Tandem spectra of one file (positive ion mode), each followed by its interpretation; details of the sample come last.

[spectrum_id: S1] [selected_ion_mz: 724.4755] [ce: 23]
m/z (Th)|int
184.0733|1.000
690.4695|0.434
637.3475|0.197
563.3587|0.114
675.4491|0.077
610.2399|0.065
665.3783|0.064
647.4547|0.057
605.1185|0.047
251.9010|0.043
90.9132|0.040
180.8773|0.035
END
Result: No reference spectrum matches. Ranked ion formulas (unconfirmed): C41H67NNaO8+ 0.11. Eluted at 5.1 min.

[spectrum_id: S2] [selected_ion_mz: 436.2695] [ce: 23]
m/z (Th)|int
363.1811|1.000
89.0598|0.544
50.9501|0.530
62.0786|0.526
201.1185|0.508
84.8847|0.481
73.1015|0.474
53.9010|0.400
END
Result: Ion formula probably C24H38NO6+. This scan alone may not settle the call. Eluted at 5.2 min.

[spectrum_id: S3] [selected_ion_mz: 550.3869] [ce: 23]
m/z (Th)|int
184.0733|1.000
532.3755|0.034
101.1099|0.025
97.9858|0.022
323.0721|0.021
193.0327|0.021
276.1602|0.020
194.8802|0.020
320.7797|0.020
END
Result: Probably LPC 20:1, C28H56NO7P, as [M+H]+. Eluted at 5.1 min.
Peak assignments: 184.0733 C5H15NO4P+

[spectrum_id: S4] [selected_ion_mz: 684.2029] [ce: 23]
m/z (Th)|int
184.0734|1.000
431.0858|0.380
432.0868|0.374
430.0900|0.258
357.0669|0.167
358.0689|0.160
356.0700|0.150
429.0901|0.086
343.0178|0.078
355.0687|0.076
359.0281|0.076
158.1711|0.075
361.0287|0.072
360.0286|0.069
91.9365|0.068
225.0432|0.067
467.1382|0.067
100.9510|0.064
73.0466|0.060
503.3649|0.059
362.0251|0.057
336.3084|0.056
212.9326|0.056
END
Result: Likely siloxane background ion. This scan alone may not settle the call. Eluted at 5.0 min.

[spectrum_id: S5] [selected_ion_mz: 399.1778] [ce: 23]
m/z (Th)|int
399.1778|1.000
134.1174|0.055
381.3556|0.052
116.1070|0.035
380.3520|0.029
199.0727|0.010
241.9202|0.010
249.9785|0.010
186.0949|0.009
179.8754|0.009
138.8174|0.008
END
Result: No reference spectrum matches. Formula: undetermined. Eluted at 5.1 min.

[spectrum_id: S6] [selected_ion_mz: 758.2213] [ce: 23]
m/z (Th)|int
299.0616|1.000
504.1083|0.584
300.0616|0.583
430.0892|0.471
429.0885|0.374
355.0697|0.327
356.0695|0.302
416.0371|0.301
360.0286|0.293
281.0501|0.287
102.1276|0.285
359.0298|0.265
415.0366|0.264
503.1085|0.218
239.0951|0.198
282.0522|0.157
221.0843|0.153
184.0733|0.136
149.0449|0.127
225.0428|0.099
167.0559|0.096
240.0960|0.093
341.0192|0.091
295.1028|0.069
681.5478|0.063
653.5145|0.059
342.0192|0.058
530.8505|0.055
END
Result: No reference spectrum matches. Formula: undetermined. Eluted at 5.1 min.

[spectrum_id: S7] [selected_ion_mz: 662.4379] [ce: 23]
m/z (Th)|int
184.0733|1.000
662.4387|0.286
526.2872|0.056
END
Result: Ion C34H65NO9P+, likely [M+H-H2O]+ of C34H66NO10P; structure open. This scan alone may not settle the call. Eluted at 5.1 min.
Peak assignments: 184.0733 C5H15NO4P+; 662.4387 C34H65NO9P+ precursor

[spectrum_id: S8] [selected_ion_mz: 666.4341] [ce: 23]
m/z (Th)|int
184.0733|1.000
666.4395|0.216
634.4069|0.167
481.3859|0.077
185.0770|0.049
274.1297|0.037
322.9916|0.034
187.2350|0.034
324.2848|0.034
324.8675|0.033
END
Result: Ion formula probably C33H65NO10P+. Likely class: Glycerophospholipids. Eluted at 5.1 min.
Peak assignments: 184.0733 C5H15NO4P+; 634.4069 C32H61NO9P+; 666.4395 C33H65NO10P+ precursor

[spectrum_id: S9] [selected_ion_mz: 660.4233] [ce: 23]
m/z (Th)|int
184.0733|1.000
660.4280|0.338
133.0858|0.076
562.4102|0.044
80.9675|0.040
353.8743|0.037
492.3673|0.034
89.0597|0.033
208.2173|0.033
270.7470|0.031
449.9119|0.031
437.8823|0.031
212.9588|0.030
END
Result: A weak lead: PS O-28:3, C34H62NO9P, [M+H]+. This scan alone may not settle the call. Eluted at 5.0 min.
Peak assignments: 184.0733 C5H15NO4P+; 562.4102 C33H56NO6+; 660.4280 C34H63NO9P+ precursor

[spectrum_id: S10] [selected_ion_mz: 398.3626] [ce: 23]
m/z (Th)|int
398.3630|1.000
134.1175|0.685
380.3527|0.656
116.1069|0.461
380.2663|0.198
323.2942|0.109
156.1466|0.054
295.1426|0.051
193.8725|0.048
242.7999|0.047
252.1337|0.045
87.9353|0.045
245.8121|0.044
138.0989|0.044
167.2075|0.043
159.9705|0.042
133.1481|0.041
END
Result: Ion C24H48NO3+, likely [M+H]+ of C24H47NO3; structure open. Likely class: Fatty Acyls. This scan alone may not settle the call. Eluted at 5.1 min.
Peak assignments: 116.1069 C6H14NO+; 134.1175 C6H16NO2+; 323.2942 C21H39O2+; 380.3527 C24H46NO2+; 398.3630 C24H48NO3+ precursor

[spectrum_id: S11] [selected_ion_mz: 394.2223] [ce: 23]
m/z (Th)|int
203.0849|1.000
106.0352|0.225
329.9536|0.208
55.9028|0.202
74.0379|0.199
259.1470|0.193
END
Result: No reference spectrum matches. Ranked ion formulas (unconfirmed): C21H32NO6+ 0.15. Eluted at 5.1 min.

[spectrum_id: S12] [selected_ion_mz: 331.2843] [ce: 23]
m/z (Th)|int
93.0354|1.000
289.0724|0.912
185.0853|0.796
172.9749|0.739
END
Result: Ion formula C19H39O4+; adduct and structure open. Another ion of the same compound would help confirm this. Some main peaks are unassigned, so the spectrum may be mixed. Eluted at 5.1 min.

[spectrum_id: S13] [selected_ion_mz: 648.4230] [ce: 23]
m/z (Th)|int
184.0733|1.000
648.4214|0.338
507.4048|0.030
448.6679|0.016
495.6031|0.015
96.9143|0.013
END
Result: Ion formula probably C33H63NO9P+. Eluted at 5.2 min.
Peak assignments: 184.0733 C5H15NO4P+; 648.4214 C33H63NO9P+ precursor

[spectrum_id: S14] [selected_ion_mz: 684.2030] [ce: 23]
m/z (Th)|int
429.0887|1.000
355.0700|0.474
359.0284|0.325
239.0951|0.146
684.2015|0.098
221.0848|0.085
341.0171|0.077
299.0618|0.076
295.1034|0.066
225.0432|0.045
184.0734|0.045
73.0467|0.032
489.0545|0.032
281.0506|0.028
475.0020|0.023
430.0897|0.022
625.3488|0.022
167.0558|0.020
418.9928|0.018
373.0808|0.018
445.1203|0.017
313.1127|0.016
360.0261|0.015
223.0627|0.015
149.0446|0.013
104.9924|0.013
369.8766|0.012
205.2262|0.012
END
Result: Likely siloxane background ion. Eluted at 5.0 min.

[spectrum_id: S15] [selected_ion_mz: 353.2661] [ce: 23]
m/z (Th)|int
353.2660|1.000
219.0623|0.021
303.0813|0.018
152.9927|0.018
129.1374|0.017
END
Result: Ion formula probably C19H38NaO4+. Another ion of the same compound would help confirm this. Eluted at 5.1 min.

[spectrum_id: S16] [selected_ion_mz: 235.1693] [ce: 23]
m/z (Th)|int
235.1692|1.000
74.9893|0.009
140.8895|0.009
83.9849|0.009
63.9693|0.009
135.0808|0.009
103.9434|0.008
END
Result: Ion formula C15H23O2+; adduct and structure open. This scan alone may not settle the call. Eluted at 5.0 min.

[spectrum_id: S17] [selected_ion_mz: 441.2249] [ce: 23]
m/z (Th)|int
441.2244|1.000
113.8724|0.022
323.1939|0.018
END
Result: Ion formula probably C24H34NaO6+. Another ion of the same compound would help confirm this. Eluted at 5.0 min.

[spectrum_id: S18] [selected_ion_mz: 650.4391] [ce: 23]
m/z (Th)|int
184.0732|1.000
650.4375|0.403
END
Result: Lipid PC 25:1;O (C33H64NO9P, [M+H]+); chains and positions are not fixed. This scan alone may not settle the call. Eluted at 5.1 min.
Peak assignments: 184.0732 C5H15NO4P+; 650.4375 C33H65NO9P+ precursor

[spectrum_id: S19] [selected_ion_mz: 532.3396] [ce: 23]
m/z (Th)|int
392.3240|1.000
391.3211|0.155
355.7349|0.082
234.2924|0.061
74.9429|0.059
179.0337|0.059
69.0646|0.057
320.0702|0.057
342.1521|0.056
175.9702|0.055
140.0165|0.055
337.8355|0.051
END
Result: Ion formula probably C27H51NO7P+. Eluted at 5.1 min.

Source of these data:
Sample origin: Homo sapiens
Acquired on: Thermo Orbitrap Exploris 240
Strain: HFF-hTERT fibroblasts
Treatment: mock infection
Time: 24 hours post infection
Material: cultured fibroblast cells
This injection: infection status: Uninfected; sample source: Primary human fibroblast cells (HFF)
Data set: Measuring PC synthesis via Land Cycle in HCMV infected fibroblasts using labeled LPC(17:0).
